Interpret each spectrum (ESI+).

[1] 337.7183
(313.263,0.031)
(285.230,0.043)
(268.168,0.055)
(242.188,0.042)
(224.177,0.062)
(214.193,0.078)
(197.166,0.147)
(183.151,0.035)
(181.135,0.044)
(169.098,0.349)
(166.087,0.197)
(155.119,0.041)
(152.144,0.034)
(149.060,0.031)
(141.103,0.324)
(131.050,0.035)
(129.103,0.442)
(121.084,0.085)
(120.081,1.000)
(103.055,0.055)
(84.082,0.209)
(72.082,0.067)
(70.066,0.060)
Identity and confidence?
By mass alone: 120.081 C8H10N+. Commonly read as 120.081 (phenylalanine immonium), though other structures fit. RT 204 s.

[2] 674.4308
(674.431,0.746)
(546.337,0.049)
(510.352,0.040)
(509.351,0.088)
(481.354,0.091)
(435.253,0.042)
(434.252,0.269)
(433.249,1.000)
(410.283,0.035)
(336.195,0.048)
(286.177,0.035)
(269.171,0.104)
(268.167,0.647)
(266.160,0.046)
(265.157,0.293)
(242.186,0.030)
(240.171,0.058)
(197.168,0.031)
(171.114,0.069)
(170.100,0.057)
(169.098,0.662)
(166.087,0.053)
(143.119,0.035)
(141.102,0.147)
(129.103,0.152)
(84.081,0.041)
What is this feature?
By mass alone: 166.087 C9H12NO2+, 141.102 C7H13N2O+. RT 205 s.

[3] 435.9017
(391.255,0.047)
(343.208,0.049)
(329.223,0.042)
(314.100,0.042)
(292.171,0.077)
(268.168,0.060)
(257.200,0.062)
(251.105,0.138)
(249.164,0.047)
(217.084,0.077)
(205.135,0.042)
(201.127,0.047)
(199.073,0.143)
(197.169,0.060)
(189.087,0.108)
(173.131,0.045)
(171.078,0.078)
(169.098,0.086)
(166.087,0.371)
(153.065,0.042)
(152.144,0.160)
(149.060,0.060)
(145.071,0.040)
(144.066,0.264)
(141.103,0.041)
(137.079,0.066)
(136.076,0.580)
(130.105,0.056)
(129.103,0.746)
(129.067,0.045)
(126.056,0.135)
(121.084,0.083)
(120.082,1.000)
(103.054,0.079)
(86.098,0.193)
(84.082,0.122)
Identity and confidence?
By mass alone: 152.144 C10H18N+, 144.066 C6H10NO3+, 136.076 C8H10NO+, 103.054 C8H7+. Commonly read as 136.076 (tyrosine immonium), though other structures fit. RT 230 s.

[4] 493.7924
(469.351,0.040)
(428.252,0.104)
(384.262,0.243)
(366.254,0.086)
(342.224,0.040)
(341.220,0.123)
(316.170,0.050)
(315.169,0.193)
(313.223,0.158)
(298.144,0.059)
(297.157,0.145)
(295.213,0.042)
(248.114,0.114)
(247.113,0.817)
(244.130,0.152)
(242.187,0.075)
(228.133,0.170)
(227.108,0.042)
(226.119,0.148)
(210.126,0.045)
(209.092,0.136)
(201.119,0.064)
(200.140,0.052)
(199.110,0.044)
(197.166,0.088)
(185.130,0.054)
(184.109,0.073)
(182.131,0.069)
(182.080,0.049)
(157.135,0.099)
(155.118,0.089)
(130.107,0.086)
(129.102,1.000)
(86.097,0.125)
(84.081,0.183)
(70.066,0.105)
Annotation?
By mass alone: 155.118 C8H15N2O+, 86.097 C5H12N+, 84.081 C5H10N+. Commonly read as 84.081 (lysine or pipecolate immonium), though other structures fit. RT 189 s.

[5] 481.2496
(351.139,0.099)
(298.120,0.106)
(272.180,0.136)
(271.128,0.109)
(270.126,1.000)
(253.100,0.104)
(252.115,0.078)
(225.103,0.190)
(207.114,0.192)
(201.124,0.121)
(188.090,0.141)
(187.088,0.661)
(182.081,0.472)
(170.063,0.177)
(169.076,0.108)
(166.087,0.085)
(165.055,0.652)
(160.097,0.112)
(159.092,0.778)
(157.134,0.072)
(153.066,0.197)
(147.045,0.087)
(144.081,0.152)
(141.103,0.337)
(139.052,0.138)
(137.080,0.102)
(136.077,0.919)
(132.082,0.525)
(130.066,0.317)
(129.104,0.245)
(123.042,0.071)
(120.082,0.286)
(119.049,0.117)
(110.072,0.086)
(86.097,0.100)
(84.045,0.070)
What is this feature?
By mass alone: 157.134 C8H17N2O+, 86.097 C5H12N+, 84.045 C4H6NO+. RT 213 s.

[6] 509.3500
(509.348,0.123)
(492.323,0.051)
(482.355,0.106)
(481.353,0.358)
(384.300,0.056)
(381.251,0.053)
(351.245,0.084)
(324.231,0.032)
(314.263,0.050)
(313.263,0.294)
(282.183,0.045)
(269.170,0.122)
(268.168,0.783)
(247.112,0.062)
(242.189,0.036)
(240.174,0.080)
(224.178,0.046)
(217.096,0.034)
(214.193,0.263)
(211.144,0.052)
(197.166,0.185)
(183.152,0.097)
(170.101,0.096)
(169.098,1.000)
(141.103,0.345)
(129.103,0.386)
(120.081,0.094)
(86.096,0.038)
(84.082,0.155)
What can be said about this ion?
Neutral losses: CO to 481.353. By mass alone: 120.081 C8H10N+. RT 205 s.

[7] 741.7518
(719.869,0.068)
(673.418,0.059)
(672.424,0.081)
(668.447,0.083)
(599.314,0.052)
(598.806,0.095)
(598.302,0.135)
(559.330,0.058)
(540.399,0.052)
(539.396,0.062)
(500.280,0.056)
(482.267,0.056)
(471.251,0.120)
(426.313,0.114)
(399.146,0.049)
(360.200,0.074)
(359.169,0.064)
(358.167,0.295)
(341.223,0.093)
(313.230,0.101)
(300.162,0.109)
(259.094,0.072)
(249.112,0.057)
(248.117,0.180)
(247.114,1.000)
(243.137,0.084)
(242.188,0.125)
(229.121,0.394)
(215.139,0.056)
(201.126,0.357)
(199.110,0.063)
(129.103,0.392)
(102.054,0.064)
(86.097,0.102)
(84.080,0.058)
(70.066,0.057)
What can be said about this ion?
By mass alone: 102.054 C4H8NO2+, 84.080 C5H10N+, 70.066 C4H8N+. RT 248 s.

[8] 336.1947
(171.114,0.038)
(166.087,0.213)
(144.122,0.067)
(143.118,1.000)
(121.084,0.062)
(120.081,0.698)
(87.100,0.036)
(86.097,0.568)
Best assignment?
By mass alone: 120.081 C8H10N+, 86.097 C5H12N+. Commonly read as 120.081 (phenylalanine immonium), 86.097 (leucine or isoleucine immonium), though other structures fit. RT 201 s.

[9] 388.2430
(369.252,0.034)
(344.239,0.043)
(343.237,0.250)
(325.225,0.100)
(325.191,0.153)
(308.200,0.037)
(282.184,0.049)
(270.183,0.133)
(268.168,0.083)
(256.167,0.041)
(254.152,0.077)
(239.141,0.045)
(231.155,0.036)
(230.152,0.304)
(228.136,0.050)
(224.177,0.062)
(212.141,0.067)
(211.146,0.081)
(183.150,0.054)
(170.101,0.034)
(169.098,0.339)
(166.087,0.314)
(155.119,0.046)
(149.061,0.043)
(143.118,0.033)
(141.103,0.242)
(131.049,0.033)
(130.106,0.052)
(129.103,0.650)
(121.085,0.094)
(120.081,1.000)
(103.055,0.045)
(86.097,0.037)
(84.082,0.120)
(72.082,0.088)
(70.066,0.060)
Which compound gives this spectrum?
By mass alone: 120.081 C8H10N+. Commonly read as 120.081 (phenylalanine immonium), though other structures fit. RT 207 s.

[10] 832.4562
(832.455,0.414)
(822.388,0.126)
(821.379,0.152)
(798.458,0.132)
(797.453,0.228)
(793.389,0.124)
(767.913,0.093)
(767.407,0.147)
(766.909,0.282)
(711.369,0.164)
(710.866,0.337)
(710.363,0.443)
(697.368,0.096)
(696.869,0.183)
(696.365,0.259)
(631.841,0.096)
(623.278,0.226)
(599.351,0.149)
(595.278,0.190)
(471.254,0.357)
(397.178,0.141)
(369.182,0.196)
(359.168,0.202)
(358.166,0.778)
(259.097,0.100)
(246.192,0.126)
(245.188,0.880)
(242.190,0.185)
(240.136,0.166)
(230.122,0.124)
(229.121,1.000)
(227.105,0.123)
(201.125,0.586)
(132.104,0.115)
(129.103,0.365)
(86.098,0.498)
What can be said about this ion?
No confident match or formula. RT 243 s.

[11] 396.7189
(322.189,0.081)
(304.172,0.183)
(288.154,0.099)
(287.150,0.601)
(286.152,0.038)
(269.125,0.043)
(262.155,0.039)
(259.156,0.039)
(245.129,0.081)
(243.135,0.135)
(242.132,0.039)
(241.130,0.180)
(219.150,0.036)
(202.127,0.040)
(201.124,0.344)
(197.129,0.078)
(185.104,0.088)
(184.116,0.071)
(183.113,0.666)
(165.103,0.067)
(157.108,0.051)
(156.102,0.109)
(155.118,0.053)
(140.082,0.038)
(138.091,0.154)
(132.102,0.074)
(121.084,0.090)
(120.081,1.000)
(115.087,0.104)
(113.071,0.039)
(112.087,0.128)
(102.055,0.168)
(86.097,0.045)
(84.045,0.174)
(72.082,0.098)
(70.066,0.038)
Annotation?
By mass alone: 156.102 C8H14NO2+, 155.118 C8H15N2O+, 138.091 C8H12NO+, 132.102 C6H14NO2+, 120.081 C8H10N+, 115.087 C5H11N2O+, 102.055 C4H8NO2+, 84.045 C4H6NO+. Commonly read as 120.081 (phenylalanine immonium), 84.045 (glutamate or glutamine fragment), though other structures fit. RT 189 s.

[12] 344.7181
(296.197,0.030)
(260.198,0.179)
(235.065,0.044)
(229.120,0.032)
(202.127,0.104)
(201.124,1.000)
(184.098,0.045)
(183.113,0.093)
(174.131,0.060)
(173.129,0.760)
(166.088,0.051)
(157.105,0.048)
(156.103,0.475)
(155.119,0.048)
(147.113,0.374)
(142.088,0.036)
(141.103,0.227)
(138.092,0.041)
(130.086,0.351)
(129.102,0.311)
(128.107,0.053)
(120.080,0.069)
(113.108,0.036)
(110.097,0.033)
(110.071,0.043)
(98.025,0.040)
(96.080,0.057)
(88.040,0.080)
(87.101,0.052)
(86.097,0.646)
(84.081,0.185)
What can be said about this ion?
By mass alone: 130.086 C6H12NO2+, 128.107 C7H14NO+, 120.080 C8H10N+, 96.080 C6H10N+, 88.040 C3H6NO2+, 86.097 C5H12N+, 84.081 C5H10N+. Commonly read as 86.097 (leucine or isoleucine immonium), 84.081 (lysine or pipecolate immonium), though other structures fit. RT 196 s.

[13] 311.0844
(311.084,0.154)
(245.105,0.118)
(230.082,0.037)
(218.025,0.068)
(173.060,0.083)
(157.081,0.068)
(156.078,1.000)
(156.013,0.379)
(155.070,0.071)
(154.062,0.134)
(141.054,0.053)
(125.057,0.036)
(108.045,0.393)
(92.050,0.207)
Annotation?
By mass alone: 108.045 C6H6NO+, 92.050 C6H6N+. RT 233 s.

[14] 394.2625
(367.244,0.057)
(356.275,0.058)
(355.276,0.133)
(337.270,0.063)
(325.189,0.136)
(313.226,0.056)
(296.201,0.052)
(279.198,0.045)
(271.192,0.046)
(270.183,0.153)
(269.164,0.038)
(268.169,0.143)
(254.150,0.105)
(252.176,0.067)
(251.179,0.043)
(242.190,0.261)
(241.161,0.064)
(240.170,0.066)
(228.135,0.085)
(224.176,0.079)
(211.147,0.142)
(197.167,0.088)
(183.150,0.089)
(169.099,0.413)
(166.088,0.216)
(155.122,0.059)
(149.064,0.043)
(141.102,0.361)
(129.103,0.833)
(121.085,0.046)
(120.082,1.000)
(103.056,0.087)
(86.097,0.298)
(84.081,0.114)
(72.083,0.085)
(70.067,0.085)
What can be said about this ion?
By mass alone: 141.102 C7H13N2O+, 86.097 C5H12N+, 84.081 C5H10N+. Commonly read as 86.097 (leucine or isoleucine immonium), though other structures fit. RT 230 s.

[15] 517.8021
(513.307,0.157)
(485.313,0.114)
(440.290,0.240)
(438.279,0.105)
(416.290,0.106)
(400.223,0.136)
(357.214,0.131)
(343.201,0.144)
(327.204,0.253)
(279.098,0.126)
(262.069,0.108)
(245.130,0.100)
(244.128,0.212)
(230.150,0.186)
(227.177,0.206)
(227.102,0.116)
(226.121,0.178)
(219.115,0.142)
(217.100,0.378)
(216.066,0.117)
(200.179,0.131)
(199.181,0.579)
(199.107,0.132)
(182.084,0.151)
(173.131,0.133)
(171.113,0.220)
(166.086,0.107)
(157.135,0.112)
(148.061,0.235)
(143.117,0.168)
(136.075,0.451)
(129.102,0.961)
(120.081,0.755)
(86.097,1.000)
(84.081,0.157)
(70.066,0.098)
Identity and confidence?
By mass alone: 136.075 C8H10NO+, 120.081 C8H10N+, 84.081 C5H10N+, 70.066 C4H8N+. Commonly read as 136.075 (tyrosine immonium), 120.081 (phenylalanine immonium), 84.081 (lysine or pipecolate immonium), though other structures fit. RT 200 s.

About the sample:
Species: Homo sapiens
Instrument: maXis
Preparation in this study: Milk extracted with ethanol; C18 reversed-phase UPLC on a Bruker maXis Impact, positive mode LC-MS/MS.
Study design: Human breast milk from mothers of late preterm infants was profiled by untargeted metabolomics.
Method: C18 RP-UPLC, positive mode, Bruker maXis Impact
Clinical group: healthy
Material: breast milk
Extract: ethanol
Repository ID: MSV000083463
